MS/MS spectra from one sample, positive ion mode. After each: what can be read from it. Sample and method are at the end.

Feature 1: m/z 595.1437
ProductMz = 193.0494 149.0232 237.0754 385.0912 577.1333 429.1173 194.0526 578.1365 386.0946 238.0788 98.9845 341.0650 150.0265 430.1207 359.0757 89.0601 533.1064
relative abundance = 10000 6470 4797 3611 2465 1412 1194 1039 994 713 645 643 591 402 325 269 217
annotation = [C10H9O4+] [C8H5O3+] [C12H13O5+] [C20H17O8+] [C30H25O12+ (H2O lost)] [C22H21O9+] - - - - - [C18H13O7+] - - - - -
Which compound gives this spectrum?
Tentatively O=C(O)c1ccc(C(=O)OCCOC(=O)c2ccc(C(=O)OCCOC(=O)c3ccc(C(=O)OCCO)cc3)cc2)cc1 (C30H26O13, [M+H]+). (p = 0.61). Eluted at 4.7 min.
Ranked candidates for C30H26O13 [M+H]+: O=C(O)c1ccc(C(=O)OCCOC(=O)c2ccc(C(=O)OCCOC(=O)c3ccc(C(=O)OCCO)cc3)cc2)cc1: 61%; not listed: 39%

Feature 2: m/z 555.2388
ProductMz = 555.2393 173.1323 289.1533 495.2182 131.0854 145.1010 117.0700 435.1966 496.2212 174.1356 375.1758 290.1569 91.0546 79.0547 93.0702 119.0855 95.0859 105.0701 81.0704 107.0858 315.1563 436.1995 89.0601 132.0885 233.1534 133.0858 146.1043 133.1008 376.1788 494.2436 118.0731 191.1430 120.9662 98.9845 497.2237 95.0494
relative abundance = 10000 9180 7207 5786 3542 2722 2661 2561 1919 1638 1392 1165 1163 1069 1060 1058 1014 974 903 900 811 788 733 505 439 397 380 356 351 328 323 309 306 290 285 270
annotation = [precursor] [C13H17+] - [C23H36NaO10+ (C2H4O2 lost)] [C10H11+] [C11H13+] [C9H9+] - - - - - [C7H7+] [C6H7+] [C7H9+] [C9H11+] [C7H11+] [C8H9+] [C6H9+] [C8H11+] [C17H24NaO4+] - [C4H9O2+] - [C15H21O2+] - - - - - - - - - - -
What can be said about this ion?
Best ion formula, uncertain: C25H40NaO12+. Another ion of the same compound would help confirm this. (p = 0.67). Eluted at 4.7 min.

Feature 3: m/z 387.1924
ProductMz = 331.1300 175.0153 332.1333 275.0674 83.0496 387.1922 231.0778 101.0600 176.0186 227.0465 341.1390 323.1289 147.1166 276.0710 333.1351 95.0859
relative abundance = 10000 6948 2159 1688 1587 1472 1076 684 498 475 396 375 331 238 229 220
annotation = [C17H19N2O5+ (C4H8 lost)] - - [C13H11N2O5+] [C5H7O+] [precursor] [C12H11N2O3+] [C5H9O2+] - [C12H7N2O3+] - - - - - -
Best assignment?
Best ion formula, uncertain: C21H27N2O5+. (p = 0.75). Eluted at 4.8 min.

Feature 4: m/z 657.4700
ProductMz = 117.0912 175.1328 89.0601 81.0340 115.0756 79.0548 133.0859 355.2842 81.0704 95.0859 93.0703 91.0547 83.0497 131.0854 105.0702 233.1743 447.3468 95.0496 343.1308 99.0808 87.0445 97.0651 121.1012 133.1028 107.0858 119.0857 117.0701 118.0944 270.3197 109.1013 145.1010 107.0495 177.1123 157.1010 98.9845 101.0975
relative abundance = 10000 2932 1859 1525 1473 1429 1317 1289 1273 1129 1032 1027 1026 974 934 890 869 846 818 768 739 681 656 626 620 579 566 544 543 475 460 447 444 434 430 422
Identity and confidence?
Small ions: 131.0854 C10H11+, 121.1012 C9H13+, 119.0857 C9H11+, 117.0701 C9H9+, 107.0858 C8H11+, 105.0702 C8H9+, 99.0808 C6H11O+, 97.0651 C6H9O+, 95.0859 C7H11+, 95.0496 C6H7O+, 93.0703 C7H9+, 91.0547 C7H7+, 89.0601 C4H9O2+, 87.0445 C4H7O2+, 83.0497 C5H7O+, 81.0704 C6H9+, 81.0340 C5H5O+, 79.0548 C6H7+. Eluted at 4.8 min.

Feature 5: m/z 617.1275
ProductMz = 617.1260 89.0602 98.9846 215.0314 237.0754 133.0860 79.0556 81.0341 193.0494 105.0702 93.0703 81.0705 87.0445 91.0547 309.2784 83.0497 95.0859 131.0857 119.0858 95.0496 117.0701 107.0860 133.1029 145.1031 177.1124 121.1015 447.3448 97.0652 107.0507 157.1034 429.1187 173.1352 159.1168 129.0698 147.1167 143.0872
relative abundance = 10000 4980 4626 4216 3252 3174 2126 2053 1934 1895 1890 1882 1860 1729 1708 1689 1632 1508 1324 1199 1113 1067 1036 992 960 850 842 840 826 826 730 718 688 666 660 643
annotation = [precursor] [C4H9O2+] - [C10H8NaO4+] [C12H13O5+] - - [C5H5O+] [C10H9O4+] [C8H9+] [C7H9+] [C6H9+] [C4H7O2+] [C7H7+] - [C5H7O+] [C7H11+] [C10H11+] [C9H11+] [C6H7O+] [C9H9+] [C8H11+] - - - [C9H13+] - [C6H9O+] - - - - [C12H15+] [C10H9+] [C11H15+] -
Identity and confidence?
Tentatively O=C(O)c1ccc(C(=O)OCCOC(=O)c2ccc(C(=O)OCCOC(=O)c3ccc(C(=O)OCCO)cc3)cc2)cc1 (C30H26O13, [M+Na]+). Another ion of the same compound would help confirm this. (p = 0.53). Eluted at 4.8 min.

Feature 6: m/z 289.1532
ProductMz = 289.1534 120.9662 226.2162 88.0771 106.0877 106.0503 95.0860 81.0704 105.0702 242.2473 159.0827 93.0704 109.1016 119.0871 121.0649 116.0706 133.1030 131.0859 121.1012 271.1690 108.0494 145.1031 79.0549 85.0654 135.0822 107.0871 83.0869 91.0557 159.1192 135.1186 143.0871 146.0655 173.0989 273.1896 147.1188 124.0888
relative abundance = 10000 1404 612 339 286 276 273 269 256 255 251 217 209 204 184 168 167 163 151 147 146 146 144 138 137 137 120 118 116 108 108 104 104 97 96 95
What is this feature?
Best ion formula, uncertain: C16H21N2O3+. This spectrum alone may not be enough to confirm it. Eluted at 4.8 min.

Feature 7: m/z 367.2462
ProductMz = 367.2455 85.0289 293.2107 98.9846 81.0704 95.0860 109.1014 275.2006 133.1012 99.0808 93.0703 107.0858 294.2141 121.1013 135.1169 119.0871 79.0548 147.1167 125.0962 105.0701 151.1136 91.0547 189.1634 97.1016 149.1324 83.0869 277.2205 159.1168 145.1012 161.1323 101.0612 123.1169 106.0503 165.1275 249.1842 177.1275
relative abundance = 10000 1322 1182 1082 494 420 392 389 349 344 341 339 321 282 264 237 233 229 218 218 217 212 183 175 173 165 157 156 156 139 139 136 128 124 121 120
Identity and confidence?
Small ions: 161.1323 C12H17+, 159.1168 C12H15+, 149.1324 C11H17+, 147.1167 C11H15+, 145.1012 C11H13+, 135.1169 C10H15+, 123.1169 C9H15+, 121.1013 C9H13+, 109.1014 C8H13+, 107.0858 C8H11+, 106.0503 C3H8NO3+, 105.0701 C8H9+, 99.0808 C6H11O+, 97.1016 C7H13+, 95.0860 C7H11+, 93.0703 C7H9+, 91.0547 C7H7+, 85.0289 C4H5O2+, 81.0704 C6H9+, 79.0548 C6H7+. Eluted at 4.8 min.

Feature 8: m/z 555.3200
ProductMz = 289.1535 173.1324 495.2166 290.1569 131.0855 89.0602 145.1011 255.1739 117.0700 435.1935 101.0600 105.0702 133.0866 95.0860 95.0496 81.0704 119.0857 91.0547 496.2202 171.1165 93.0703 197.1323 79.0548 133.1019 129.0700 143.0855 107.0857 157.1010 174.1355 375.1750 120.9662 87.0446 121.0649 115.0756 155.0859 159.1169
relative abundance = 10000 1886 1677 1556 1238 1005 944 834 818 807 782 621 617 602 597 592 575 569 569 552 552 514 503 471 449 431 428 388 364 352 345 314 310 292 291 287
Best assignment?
Small ions: 173.1324 C13H17+, 171.1165 C13H15+, 145.1011 C11H13+, 131.0855 C10H11+, 119.0857 C9H11+, 117.0700 C9H9+, 105.0702 C8H9+, 101.0600 C5H9O2+, 95.0860 C7H11+, 95.0496 C6H7O+, 93.0703 C7H9+, 91.0547 C7H7+, 89.0602 C4H9O2+, 81.0704 C6H9+, 79.0548 C6H7+. Eluted at 4.8 min.

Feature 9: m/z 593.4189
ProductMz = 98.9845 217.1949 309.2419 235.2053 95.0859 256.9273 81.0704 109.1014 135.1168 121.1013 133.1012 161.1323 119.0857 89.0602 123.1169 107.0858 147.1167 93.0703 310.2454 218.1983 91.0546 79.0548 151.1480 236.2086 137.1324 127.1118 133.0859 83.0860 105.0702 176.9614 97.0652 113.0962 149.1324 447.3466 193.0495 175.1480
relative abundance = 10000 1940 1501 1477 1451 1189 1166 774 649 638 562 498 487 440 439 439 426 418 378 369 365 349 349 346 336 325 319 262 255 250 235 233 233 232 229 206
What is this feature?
Small ions: 135.1168 C10H15+, 121.1013 C9H13+, 109.1014 C8H13+, 95.0859 C7H11+, 81.0704 C6H9+. Tentative formulas, best first: C31H62O8P+ 0.42. Eluted at 4.8 min.

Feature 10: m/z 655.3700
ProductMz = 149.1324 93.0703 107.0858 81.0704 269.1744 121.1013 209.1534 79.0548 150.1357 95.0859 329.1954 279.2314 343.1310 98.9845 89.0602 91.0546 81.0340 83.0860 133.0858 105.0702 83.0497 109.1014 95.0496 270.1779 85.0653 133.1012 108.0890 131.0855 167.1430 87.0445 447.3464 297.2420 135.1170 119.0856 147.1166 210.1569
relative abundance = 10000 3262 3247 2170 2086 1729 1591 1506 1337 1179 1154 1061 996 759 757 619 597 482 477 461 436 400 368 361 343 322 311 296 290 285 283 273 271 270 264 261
annotation = [C11H17+] [C7H9+] [C8H11+] [C6H9+] [C15H25O4+] [C9H13+] [C13H21O2+] [C6H7+] - [C7H11+] [C17H29O6+] [C18H31O2+] [C18H19N2O5+] - - [C7H7+] [C5H5O+] [C6H11+] - [C8H9+] [C5H7O+] [C8H13+] - - - - - - - - - - - - - -
Best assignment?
Best ion formula, uncertain: C35H51N4O8+. This spectrum alone may not be enough to confirm it. (p = 0.51). Eluted at 4.8 min.

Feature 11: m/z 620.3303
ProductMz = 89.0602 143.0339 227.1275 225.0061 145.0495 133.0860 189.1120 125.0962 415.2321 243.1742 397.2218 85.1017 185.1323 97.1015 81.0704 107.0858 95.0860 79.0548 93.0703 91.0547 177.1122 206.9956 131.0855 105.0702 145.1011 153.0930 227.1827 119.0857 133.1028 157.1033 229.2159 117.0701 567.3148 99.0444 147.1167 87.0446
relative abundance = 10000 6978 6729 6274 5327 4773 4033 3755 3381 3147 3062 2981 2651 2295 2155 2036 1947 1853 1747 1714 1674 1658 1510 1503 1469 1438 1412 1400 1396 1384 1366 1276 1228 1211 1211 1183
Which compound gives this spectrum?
Small ions: 147.1167 C11H15+, 145.1011 C11H13+, 131.0855 C10H11+, 119.0857 C9H11+, 117.0701 C9H9+, 107.0858 C8H11+, 105.0702 C8H9+, 99.0444 C5H7O2+, 97.1015 C7H13+, 95.0860 C7H11+, 93.0703 C7H9+, 91.0547 C7H7+, 89.0602 C4H9O2+, 87.0446 C4H7O2+, 85.1017 C6H13+, 81.0704 C6H9+, 79.0548 C6H7+. Eluted at 4.8 min.

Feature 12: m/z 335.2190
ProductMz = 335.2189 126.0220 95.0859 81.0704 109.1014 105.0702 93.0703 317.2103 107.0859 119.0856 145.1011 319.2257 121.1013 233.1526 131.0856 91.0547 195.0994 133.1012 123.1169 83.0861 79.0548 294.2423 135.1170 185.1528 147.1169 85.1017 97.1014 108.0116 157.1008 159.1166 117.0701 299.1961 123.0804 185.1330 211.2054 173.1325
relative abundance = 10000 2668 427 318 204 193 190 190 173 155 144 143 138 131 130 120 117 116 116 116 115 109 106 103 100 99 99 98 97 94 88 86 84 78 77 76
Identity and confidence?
Likely formula C18H32O4 ([M+Na]+, ion C18H32NaO4+). Eluted at 4.8 min.

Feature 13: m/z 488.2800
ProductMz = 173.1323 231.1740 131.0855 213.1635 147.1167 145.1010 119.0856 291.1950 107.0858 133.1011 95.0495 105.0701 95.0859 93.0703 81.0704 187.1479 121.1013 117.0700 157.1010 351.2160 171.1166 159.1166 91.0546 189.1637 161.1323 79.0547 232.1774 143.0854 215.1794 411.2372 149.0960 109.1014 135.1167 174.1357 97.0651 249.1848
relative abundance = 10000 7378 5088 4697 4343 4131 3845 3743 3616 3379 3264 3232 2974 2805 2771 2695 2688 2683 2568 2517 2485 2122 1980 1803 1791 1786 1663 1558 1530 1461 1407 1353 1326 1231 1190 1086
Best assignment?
Small ions: 173.1323 C13H17+, 171.1166 C13H15+, 161.1323 C12H17+, 159.1166 C12H15+, 157.1010 C12H13+, 147.1167 C11H15+, 145.1010 C11H13+, 143.0854 C11H11+, 135.1167 C10H15+, 131.0855 C10H11+, 121.1013 C9H13+, 119.0856 C9H11+, 117.0700 C9H9+, 109.1014 C8H13+, 107.0858 C8H11+, 105.0701 C8H9+, 97.0651 C6H9O+, 95.0859 C7H11+, 95.0495 C6H7O+, 93.0703 C7H9+, 91.0546 C7H7+, 81.0704 C6H9+, 79.0547 C6H7+. Tentative formulas, best first: C31H38NO4+ 0.44. Eluted at 4.9 min.

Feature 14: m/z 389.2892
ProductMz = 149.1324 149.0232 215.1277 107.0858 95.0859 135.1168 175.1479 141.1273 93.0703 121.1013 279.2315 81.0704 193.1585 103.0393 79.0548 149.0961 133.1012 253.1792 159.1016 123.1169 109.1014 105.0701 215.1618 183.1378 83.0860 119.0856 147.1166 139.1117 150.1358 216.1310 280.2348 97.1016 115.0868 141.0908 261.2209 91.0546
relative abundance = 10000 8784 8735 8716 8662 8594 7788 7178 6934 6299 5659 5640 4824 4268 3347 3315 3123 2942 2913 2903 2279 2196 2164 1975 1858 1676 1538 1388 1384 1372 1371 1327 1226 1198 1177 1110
annotation = [C11H17+] - [C11H19O4+] [C8H11+] [C7H11+] [C10H15+] [C13H19+] [C9H17O+] [C7H9+] [C9H13+] [C18H31O2+] [C6H9+] [C13H21O+] [C4H7O3+] [C6H7+] [C10H13O+] - - [C8H15O3+] [C9H15+] [C8H13+] [C8H9+] - [C11H19O2+] [C6H11+] [C9H11+] [C11H15+] [C9H15O+] - - - [C7H13+] - [C8H13O2+] [C18H29O+] [C7H7+]
What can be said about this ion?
Likely formula C21H40O6 ([M+H]+, ion C21H41O6+). A better scan would help confirm this. (p = 0.89). Eluted at 4.9 min.

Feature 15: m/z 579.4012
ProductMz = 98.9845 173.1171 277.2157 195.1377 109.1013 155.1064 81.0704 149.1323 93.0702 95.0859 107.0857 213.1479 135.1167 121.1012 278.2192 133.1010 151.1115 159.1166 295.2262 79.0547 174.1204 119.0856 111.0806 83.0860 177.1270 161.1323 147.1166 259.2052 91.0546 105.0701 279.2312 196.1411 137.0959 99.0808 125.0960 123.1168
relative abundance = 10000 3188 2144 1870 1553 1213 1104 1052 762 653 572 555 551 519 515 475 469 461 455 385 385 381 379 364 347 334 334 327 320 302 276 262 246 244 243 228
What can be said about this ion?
Small ions: 149.1323 C11H17+, 135.1167 C10H15+, 121.1012 C9H13+, 109.1013 C8H13+, 107.0857 C8H11+, 95.0859 C7H11+, 93.0702 C7H9+, 81.0704 C6H9+. Tentative formulas, best first: C30H60O8P+ 0.41. Eluted at 4.9 min.

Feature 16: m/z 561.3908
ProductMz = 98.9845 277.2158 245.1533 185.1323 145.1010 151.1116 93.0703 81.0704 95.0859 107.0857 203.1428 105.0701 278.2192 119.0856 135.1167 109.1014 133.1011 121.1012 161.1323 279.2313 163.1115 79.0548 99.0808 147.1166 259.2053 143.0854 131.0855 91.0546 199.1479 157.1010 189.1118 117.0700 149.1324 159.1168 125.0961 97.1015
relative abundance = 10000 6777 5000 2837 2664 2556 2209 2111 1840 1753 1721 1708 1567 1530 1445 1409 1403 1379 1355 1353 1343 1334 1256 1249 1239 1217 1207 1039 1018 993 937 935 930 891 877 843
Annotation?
Small ions: 161.1323 C12H17+, 159.1168 C12H15+, 157.1010 C12H13+, 149.1324 C11H17+, 147.1166 C11H15+, 145.1010 C11H13+, 143.0854 C11H11+, 135.1167 C10H15+, 131.0855 C10H11+, 121.1012 C9H13+, 119.0856 C9H11+, 117.0700 C9H9+, 109.1014 C8H13+, 107.0857 C8H11+, 105.0701 C8H9+, 97.1015 C7H13+, 95.0859 C7H11+, 93.0703 C7H9+, 91.0546 C7H7+, 81.0704 C6H9+, 79.0548 C6H7+. Tentative formulas, best first: C30H58O7P+ 0.50. Eluted at 4.9 min.

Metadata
Source: Homo sapiens
Mass spectrometer: Q Exactive
Preparation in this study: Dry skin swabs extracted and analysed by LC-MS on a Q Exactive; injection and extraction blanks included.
Time: 10 days since placement
Material: skin swab, left hip (dry swab)
Clinical group: post rupture
Data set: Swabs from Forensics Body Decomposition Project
